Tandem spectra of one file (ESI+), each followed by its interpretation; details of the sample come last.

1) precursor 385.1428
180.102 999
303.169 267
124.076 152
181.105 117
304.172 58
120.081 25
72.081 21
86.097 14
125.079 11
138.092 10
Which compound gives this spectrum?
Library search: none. Candidate ion formulas, none certain: C17H25N2O6S+ (89% of fragment height). RT = 2.8 min

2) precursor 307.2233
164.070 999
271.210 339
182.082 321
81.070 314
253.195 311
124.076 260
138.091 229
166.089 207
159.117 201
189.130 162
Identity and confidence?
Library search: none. No formula scored well. Small ions: 81.070 C6H9+. RT = 2.8 min

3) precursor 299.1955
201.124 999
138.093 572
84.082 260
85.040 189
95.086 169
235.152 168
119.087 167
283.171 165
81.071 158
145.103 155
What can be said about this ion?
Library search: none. No formula scored well. Small ions: 95.086 C7H11+, 85.040 C3H5N2O+, 84.082 C5H10N+, 81.071 C6H9+. Often a marker: 84.082 (lysine or pipecolate immonium); isomers are possible. RT = 2.8 min

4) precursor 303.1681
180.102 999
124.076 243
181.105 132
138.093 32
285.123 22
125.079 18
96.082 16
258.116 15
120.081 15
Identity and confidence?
Tentative composition C17H23N2O3+. RT = 2.8 min.
Peaks:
180.102: C10H14NO2+
124.076: C7H10NO+

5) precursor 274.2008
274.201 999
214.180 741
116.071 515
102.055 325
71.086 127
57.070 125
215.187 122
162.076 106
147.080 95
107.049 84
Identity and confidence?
Likely formula C14H27NO4 ([M+H]+, ion C14H28NO4+). Likely class: Carboxylic acids and derivatives. RT = 2.8 min.
Peaks:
274.201: C14H28NO4+ precursor
214.180: C12H24NO2+ loss of C2H4O2
162.076: C6H12NO4+
147.080: C10H11O+
116.071: C5H10NO2+
107.049: C7H7O+
102.055: C4H8NO2+
71.086: C5H11+
57.070: C4H9+

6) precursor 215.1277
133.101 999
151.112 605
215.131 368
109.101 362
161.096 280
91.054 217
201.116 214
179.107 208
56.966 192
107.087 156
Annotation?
Tentatively the lipid FA 11:2;O2 (C11H18O4, [M+H]+). RT = 2.8 min.
Peaks:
179.107: C11H15O2+ loss of 2 H2O
161.096: C11H13O+ loss of 3 H2O
151.112: C10H15O+ loss of CH2O2 + H2O
133.101: C10H13+ loss of CH6O4
109.101: C8H13+
91.054: C7H7+

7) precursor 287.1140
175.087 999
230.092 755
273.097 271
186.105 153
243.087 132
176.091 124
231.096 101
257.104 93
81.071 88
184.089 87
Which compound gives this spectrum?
Tentative composition C14H15N4O3+. RT = 2.8 min.
Peaks:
273.097: C13H13N4O3+ loss of CH2
257.104: C13H13N4O2+ loss of CH2O
243.087: C12H11N4O2+ loss of C2H4O
230.092: C12H12N3O2+ loss of C2H3NO
175.087: C10H11N2O+
81.071: C6H9+

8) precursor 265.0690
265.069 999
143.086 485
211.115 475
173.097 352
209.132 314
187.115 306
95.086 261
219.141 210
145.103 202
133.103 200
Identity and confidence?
Composition C12H10N4NaO2+; not identified further. Another ion of the same compound would help confirm this. Much of the strong signal is not assigned to this ion. RT = 2.8 min

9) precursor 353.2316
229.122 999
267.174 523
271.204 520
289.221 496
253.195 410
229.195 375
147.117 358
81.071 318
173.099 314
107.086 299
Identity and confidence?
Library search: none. No formula scored well. Small ions: 147.117 C11H15+, 107.086 C8H11+, 81.071 C6H9+. RT = 2.8 min

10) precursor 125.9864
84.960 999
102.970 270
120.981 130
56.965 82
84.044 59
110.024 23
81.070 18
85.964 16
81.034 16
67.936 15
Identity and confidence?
Reads as calcium adduct ion (CaC3H4NO2+). RT = 2.8 min

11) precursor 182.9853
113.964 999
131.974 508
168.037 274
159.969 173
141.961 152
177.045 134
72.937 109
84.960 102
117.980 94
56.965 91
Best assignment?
Likely inorganic or metal-containing ion. RT = 2.8 min

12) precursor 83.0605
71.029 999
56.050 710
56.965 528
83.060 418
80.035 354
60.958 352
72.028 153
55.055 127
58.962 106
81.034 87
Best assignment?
Composition C4H7N2+; not identified further. This scan alone may not settle the call. Much of the strong signal is not assigned to this ion. RT = 2.8 min

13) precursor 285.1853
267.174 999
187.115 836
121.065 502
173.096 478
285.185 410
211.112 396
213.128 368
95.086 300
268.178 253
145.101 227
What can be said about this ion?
Composition C19H25O2+; not identified further. This scan alone may not settle the call. RT = 2.9 min

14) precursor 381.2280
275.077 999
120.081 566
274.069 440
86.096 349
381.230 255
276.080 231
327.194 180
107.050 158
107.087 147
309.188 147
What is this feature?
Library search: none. No formula scored well. Small ions: 120.081 C8H10N+, 107.050 C7H7O+, 86.096 C5H12N+. Often a marker: 120.081 (phenylalanine immonium), 86.096 (leucine or isoleucine immonium); isomers are possible. RT = 2.9 min

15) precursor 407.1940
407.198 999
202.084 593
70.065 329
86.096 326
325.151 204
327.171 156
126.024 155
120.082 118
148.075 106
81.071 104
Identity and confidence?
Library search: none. No formula scored well. Small ions: 86.096 C5H12N+, 81.071 C6H9+, 70.065 C4H8N+. Often a marker: 86.096 (leucine or isoleucine immonium), 70.065 (proline immonium); isomers are possible. RT = 2.9 min

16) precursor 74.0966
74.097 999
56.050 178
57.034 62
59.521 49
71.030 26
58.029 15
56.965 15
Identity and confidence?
Tentative composition C4H12N+. This scan alone may not settle the call. RT = 2.9 min

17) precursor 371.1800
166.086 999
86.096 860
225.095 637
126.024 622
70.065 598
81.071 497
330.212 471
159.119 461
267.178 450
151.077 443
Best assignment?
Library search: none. No formula scored well. Small ions: 86.096 C5H12N+, 81.071 C6H9+, 70.065 C4H8N+. Often a marker: 86.096 (leucine or isoleucine immonium), 70.065 (proline immonium); isomers are possible. RT = 2.9 min

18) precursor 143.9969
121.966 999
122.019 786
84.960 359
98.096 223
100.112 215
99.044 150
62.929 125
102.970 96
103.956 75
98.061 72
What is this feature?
Likely inorganic or metal-containing ion. This scan alone may not settle the call. RT = 2.9 min

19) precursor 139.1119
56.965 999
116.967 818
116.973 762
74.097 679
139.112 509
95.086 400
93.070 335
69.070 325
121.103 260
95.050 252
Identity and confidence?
Likely formula C9H14O ([M+H]+, ion C9H15O+). Much of the strong signal is not assigned to this ion. RT = 2.9 min

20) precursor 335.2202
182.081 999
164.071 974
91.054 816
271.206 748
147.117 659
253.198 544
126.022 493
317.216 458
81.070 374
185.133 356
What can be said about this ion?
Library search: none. No formula scored well. Precursor loses CH2O2 + H2O to 271.206. Small ions: 147.117 C11H15+, 91.054 C7H7+, 81.070 C6H9+. Often a marker: 91.054 (benzyl or tropylium); isomers are possible. RT = 2.9 min

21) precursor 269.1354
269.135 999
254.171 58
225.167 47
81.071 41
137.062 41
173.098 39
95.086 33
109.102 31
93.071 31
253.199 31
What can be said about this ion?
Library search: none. No formula scored well. Small ions: 95.086 C7H11+, 93.071 C7H9+, 81.071 C6H9+. RT = 2.9 min

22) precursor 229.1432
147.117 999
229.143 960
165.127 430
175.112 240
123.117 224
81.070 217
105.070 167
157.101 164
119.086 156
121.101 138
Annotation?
Likely the lipid FA 12:2;O2 (C12H20O4, [M+H]+). RT = 2.9 min.
Peaks:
229.143: C12H21O4+ precursor
175.112: C12H15O+ loss of 3 H2O
165.127: C11H17O+ loss of CH2O2 + H2O
157.101: C12H13+ loss of H8O4
147.117: C11H15+ loss of CH6O4
123.117: C9H15+
121.101: C9H13+
119.086: C9H11+
105.070: C8H9+
81.070: C6H9+

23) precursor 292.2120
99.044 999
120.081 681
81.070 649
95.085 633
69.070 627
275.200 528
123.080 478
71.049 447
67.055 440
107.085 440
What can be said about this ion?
Tentative composition C14H30NO5+. Another ion of the same compound would help confirm this. RT = 2.9 min.
Peaks:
123.080: C8H11O+
120.081: C8H10N+
107.085: C8H11+
99.044: C5H7O2+
95.085: C7H11+
81.070: C6H9+
71.049: C4H7O+
69.070: C5H9+
67.055: C5H7+

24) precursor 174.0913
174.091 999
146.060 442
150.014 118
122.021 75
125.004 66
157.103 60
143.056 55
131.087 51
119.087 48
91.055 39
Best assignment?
Tentative composition C11H12NO+. This scan alone may not settle the call. RT = 2.9 min

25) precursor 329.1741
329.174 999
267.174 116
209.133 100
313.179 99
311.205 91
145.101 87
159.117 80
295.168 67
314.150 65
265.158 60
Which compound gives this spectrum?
Tentative composition C20H25O4+. This scan alone may not settle the call. RT = 2.9 min.
Structure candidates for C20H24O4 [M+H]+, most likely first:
0.19 Crocetin, CC(C=CC=C(C)C(=O)O)=CC=CC=C(C)C=CC=C(C)C(=O)O
0.81 other
Peaks:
329.174: C20H25O4+ precursor
314.150: C19H22O4+•
267.174: C19H23O+ loss of CH2O3
265.158: C19H21O+ loss of CH2O2 + H2O
209.133: C16H17+
159.117: C12H15+
145.101: C11H13+

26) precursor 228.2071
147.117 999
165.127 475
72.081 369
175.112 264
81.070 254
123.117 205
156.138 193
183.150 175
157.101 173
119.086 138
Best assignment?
Tentative composition C12H26N3O+. This spectrum alone may not be enough to confirm it. RT = 3.0 min

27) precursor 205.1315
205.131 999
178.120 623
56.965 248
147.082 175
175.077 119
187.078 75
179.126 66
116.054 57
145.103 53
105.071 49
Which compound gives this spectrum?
Tentative composition C10H18N2NaO+. This scan alone may not settle the call. RT = 3.0 min

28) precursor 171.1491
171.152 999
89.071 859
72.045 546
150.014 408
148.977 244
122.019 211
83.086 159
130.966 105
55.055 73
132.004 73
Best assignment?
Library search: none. No formula scored well. Small ions: 89.071 C3H9N2O+, 83.086 C6H11+, 72.045 C3H6NO+, 55.055 C4H7+. RT = 3.0 min

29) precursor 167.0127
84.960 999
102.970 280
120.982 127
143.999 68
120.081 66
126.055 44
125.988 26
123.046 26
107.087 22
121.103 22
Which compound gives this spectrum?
Likely inorganic or metal-containing ion. RT = 3.0 min

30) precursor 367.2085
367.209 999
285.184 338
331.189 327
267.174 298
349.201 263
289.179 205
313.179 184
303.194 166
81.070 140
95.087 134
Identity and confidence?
Likely formula C20H30O6 ([M+H]+, ion C20H31O6+). RT = 3.0 min

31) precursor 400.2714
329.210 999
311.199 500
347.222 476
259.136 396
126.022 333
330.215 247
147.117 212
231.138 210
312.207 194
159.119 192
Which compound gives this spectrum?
Likely formula C21H34O6 ([M+NH4]+, ion C21H38NO6+). This scan alone may not settle the call. RT = 3.0 min.
Peaks:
347.222: C21H31O4+ loss of 2 H2O + NH3
329.210: C21H29O3+ loss of H9NO3
312.207: C21H28O2+•
311.199: C21H27O2+ loss of H11NO4
147.117: C11H15+

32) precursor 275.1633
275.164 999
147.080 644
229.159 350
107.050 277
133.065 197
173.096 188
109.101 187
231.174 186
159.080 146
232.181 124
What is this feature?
[M+H]+ of C17H22O3; best candidate, uncertain: Podocarpic acid, CC1(C(=O)O)CCCC2(C)c3cc(O)ccc3CCC12. RT = 3.0 min.
Structure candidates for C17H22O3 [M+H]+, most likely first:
0.53 Podocarpic acid, CC1(C(=O)O)CCCC2(C)c3cc(O)ccc3CCC12
0.16 13-Hydroxy-8,11,13-podocarpatrien-18-oic acid, CC1(C(=O)O)CCCC2(C)c3ccc(O)cc3CCC12
0.31 other
Peaks:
275.164: C17H23O3+ precursor
231.174: C16H23O+ loss of CO2
229.159: C16H21O+ loss of CH2O2
173.096: C12H13O+
159.080: C11H11O+
147.080: C10H11O+
133.065: C9H9O+
109.101: C8H13+

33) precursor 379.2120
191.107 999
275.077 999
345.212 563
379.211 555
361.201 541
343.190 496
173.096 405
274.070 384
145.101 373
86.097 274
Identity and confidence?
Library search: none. No formula scored well. Precursor loses H2O to 361.201, 2 H2O to 343.190. Small ions: 145.101 C11H13+, 86.097 C5H12N+. Often a marker: 86.097 (leucine or isoleucine immonium); isomers are possible. RT = 3.0 min

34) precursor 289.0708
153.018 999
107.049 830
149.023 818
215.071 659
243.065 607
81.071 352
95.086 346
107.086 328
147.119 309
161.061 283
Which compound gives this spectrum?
[M+H]+ of C15H12O6; best candidate, uncertain: Dihydrokaempferol, O=C1c2c(O)cc(O)cc2OC(c2ccc(O)cc2)C1O. RT = 3.0 min

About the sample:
Source: Mus musculus
Acquired on: Q-Exactive
Preparation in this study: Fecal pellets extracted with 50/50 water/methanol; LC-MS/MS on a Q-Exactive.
Sample metadata: time: collection 7; cage: 2; latitude and longitude as deposited: 32.84 N, 117.26 W; setting: In chamber; material: feces; medium: high-fat diet; dose: 8 weeks; extract: 50/50 water/methanol; genotype: LDLR knockout; treatment: intermittent hypoxia (IHH)
Title: Mouse Fecal Metabolites
